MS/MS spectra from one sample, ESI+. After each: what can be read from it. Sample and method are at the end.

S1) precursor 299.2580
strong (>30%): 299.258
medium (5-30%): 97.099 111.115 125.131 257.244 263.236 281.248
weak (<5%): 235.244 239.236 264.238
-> Ion formula C18H35O3+; adduct and structure open. Observed at 6.8 min.

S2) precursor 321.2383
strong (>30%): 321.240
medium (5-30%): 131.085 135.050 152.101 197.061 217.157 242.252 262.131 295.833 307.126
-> Ion formula C18H34NaO3+; adduct and structure open. This ion alone may not settle the call. Observed at 6.8 min.

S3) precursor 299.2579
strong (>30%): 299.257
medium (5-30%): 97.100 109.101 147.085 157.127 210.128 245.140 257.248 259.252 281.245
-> Ion formula C18H35O3+; adduct and structure open. Observed at 6.8 min.

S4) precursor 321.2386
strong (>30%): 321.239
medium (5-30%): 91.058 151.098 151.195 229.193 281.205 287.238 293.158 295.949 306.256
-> Ion formula probably C18H34NaO3+. This ion alone may not settle the call. Observed at 6.9 min.

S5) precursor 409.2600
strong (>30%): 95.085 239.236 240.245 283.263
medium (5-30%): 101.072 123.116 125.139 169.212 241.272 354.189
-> By mass alone: 101.072 C4H9N2O+. Formula candidates: C23H37O6+ (score 0.20, explains 46%). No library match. Observed at 6.9 min.

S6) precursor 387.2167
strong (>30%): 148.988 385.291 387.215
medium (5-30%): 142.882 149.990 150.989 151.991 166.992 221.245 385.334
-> No formula scored well. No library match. Observed at 6.9 min.

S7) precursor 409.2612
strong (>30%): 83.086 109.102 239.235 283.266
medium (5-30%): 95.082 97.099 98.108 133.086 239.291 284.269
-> By mass alone: 109.102 C8H13+, 83.086 C6H11+. No formula scored well. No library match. Observed at 6.9 min.

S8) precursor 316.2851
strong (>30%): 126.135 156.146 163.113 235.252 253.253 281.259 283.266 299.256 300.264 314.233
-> Ion formula probably C18H38NO3+. Much of the strong signal is not assigned to this ion. Observed at 6.9 min.

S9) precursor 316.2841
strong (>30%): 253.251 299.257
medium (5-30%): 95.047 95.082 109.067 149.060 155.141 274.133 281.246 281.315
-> C18H38NO3+; most likely C18H34O3 as [M+NH4]+. No structure assigned. Much of the strong signal is not assigned to this ion. Observed at 7.0 min.

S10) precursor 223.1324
strong (>30%): 121.027 [C7H5O2+] 139.039 [C7H7O3+ loss of C6H12]
medium (5-30%): 140.044 140.183 149.030 159.968 162.997 200.971 206.124 223.133 [precursor]
-> C13H19O3+; most likely C13H18O3 as [M+H]+. No structure assigned. This scan alone may not settle the call. Observed at 7.0 min.
Chance of each structure for C13H18O3 [M+H]+: 0.37 Hexyl salicylate, CCCCCCOC(=O)c1ccccc1O | 0.15 Hexylparaben, CCCCCCOC(=O)c1ccc(O)cc1 | 0.03 ethyl 4-butoxybenzoate, CCCCOc1ccc(C(=O)OCC)cc1 | 0.45 something else

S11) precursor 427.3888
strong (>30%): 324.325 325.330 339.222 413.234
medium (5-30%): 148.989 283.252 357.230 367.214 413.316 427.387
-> Ion formula probably C25H51N2O3+. Much of the strong signal is not assigned to this ion. Observed at 7.1 min.

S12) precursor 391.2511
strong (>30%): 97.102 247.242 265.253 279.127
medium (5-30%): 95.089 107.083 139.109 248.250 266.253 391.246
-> By mass alone: 97.102 C7H13+. No formula scored well. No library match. Observed at 7.1 min.

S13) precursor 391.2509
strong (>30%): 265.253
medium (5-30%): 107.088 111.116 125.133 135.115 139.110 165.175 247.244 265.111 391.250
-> By mass alone: 125.133 C9H17+, 111.116 C8H15+. No formula scored well. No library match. Observed at 7.1 min.

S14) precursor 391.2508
strong (>30%): 111.119 247.239 265.251 [C18H33O+]
medium (5-30%): 97.101 [C7H13+] 121.099 153.129 [C10H17O+] 167.144 [C11H19O+] 266.256 307.161 391.254 [precursor]
-> Ion formula probably C20H39O5S+. Class: Fatty Acyls. Observed at 7.1 min.

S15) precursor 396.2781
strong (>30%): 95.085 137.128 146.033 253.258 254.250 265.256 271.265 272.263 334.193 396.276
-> By mass alone: 95.085 C7H11+. No formula scored well. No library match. Observed at 7.2 min.

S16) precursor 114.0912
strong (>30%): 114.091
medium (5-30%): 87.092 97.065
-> Ion formula C6H12NO+; adduct and structure open. This scan alone may not settle the call. Observed at 7.2 min.

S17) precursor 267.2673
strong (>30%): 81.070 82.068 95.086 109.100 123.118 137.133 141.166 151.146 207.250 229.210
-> Ion formula C18H35O+; adduct and structure open. Much of the strong signal is not assigned to this ion. Observed at 7.2 min.

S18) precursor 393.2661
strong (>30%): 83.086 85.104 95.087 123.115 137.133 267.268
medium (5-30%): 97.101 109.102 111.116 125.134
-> By mass alone: 137.133 C10H17+, 111.116 C8H15+, 109.102 C8H13+, 97.101 C7H13+, 95.087 C7H11+, 83.086 C6H11+. Formula candidates: C23H37O5+ (score 0.16, explains 67%); C20H41O5S+ (score 0.14, explains 67%). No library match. Observed at 7.2 min.

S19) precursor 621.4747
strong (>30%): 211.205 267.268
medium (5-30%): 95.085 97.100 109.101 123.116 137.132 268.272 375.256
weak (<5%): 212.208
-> By mass alone: 97.100 C7H13+. Formula candidates: C37H65O7+ (score 0.47, explains 76%). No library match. Observed at 7.2 min.

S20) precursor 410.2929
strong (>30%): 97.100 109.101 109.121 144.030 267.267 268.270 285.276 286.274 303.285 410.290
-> By mass alone: 97.100 C7H13+. No formula scored well. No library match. Observed at 7.3 min.

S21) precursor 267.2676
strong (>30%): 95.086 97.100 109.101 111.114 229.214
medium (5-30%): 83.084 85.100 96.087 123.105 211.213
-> C18H35O+; most likely C18H34O as [M+H]+. No structure assigned. Observed at 7.3 min.

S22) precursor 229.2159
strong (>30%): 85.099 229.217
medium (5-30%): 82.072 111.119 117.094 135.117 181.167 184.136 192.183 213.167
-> C14H29O2+; most likely C14H28O2 as [M+H]+. No structure assigned. Much of the strong signal is not assigned to this ion. Observed at 7.3 min.

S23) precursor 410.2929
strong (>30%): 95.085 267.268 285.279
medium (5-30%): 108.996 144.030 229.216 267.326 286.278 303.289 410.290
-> By mass alone: 95.085 C7H11+. No formula scored well. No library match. Observed at 7.3 min.

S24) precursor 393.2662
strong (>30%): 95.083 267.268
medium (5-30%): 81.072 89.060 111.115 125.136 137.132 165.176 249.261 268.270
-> By mass alone: 89.060 C4H9O2+. No formula scored well. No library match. Observed at 7.3 min.

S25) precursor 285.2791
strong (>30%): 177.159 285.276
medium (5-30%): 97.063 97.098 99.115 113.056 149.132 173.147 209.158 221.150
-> Ion formula probably C18H37O2+. This scan alone may not settle the call. Observed at 7.3 min.

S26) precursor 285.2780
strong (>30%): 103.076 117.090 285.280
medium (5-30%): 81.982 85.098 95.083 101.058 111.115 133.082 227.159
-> A weak lead: FA 17:0 methyl ester, C18H36O2, [M+H]+. Much of the strong signal is not assigned to this ion. Observed at 7.3 min.

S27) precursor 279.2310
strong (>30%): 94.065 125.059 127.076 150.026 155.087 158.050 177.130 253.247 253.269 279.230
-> Ion formula probably C18H31O2+. This scan alone may not settle the call. Much of the strong signal is not assigned to this ion. Observed at 7.4 min.

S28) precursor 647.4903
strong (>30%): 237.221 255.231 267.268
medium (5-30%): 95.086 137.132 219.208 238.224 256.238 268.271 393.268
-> By mass alone: 95.086 C7H11+. No formula scored well. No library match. Observed at 7.4 min.

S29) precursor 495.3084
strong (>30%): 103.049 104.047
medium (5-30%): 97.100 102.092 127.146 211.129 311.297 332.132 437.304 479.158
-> By mass alone: 103.049 C3H7N2O2+, 97.100 C7H13+. No formula scored well. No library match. Observed at 7.4 min.

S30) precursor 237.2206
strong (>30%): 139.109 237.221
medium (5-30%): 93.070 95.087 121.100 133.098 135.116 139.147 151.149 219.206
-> Ion formula probably C16H29O+. Observed at 7.4 min.

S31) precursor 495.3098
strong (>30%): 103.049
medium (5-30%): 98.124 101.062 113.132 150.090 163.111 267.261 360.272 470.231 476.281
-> By mass alone: 113.132 C8H17+, 103.049 C3H7N2O2+. No formula scored well. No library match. Observed at 7.5 min.

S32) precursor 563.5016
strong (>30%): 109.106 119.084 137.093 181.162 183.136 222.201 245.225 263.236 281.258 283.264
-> Ion formula probably C36H67O4+. Much of the strong signal is not assigned to this ion. Observed at 7.5 min.

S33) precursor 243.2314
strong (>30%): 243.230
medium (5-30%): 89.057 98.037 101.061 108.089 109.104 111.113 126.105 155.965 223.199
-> Ion formula C15H31O2+; adduct and structure open. This scan alone may not settle the call. Much of the strong signal is not assigned to this ion. Observed at 7.5 min.

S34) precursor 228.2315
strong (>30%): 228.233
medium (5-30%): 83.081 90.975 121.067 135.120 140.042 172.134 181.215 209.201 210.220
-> Ion formula probably C14H30NO+. This scan alone may not settle the call. Observed at 7.5 min.

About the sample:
Species named by the depositors: Homo sapiens
Mass spectrometer: maXis
Study design: Personal beauty products brought in by volunteers were analysed by LC-MS/MS to catalogue ingredients that later appear on skin. The products were sampled before the study (T0) and when volunteers returned to their normal routine (weeks 7-9). Each run is one product from one volunteer.
This injection: material: personal beauty product; method: UPLC-Q-TOF maXis positive mode
Data set: Personal Beauty products used during T0 and T7-T9
